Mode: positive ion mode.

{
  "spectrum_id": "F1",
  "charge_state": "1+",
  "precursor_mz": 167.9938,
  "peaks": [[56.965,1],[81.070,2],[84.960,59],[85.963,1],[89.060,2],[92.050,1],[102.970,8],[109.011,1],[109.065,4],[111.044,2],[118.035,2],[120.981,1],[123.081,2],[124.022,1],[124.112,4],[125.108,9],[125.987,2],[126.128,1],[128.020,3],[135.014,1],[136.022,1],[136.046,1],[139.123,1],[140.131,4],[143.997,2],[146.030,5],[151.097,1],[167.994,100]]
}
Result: The ion is C7H6NS2+. It comes off at 4.6 min.

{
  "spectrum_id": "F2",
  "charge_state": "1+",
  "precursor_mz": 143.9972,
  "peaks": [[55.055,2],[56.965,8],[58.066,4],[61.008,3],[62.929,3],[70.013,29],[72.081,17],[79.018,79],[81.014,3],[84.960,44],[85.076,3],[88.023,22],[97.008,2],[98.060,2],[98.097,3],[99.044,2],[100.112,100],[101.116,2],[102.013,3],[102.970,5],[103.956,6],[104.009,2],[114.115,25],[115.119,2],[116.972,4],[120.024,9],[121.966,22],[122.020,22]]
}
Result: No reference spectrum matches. Formula: undetermined. Fragments with one fitting formula: 79.018 C5H3O+. It comes off at 4.6 min.

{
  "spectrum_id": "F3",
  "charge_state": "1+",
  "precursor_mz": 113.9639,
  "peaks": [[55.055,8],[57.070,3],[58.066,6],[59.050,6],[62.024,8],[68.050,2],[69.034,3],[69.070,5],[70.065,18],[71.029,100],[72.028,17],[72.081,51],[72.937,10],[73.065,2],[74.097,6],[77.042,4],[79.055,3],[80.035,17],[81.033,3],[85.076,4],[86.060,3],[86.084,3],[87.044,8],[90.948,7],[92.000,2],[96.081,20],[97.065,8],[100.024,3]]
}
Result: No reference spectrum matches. Formula: undetermined. It comes off at 4.7 min.

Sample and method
Instrument: Q Exactive
Study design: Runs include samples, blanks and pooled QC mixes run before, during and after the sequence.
Study: Laboratory UC Berkeley Metabolomics
